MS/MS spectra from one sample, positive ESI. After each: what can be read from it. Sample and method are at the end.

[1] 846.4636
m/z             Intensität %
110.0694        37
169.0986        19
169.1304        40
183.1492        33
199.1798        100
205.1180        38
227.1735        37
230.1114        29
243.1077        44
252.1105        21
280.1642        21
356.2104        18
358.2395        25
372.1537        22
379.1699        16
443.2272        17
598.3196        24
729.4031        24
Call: No confident match or formula. tR 4.2 min.

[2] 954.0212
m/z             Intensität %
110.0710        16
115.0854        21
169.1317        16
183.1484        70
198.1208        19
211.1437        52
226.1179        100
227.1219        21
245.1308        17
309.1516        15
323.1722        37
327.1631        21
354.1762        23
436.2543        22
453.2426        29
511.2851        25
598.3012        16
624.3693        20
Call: By mass alone: 110.0710 C5H8N3+. Commonly read as 110.0710 (histidine immonium), though other structures fit. tR 5.1 min.

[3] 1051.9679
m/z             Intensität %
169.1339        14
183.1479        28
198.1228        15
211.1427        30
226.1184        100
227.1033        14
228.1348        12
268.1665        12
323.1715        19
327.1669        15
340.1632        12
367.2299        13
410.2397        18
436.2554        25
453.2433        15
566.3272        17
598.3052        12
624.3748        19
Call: By mass alone: 169.1339 C9H17N2O+. tR 5.1 min.

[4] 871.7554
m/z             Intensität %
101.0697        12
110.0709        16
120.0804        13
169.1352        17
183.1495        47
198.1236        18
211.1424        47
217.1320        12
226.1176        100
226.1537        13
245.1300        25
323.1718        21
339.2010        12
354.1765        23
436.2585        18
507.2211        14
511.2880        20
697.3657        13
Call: By mass alone: 120.0804 C8H10N+, 110.0709 C5H8N3+. Commonly read as 110.0709 (histidine immonium), though other structures fit. tR 5.0 min.

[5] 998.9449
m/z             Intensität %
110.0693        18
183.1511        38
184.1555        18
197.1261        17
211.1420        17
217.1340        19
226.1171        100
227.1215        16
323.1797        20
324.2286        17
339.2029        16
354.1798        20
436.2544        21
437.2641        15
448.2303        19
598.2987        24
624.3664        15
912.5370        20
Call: Unknown. tR 5.4 min.

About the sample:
Organism or sample type: Homo sapiens
Mass spectrometer: maXis
Sample: method: positive ESI, C18 RP-UPLC, maXis Impact, 10 uL injection; material: breast milk; extract: methanol-water (4:1); clinical group: healthy
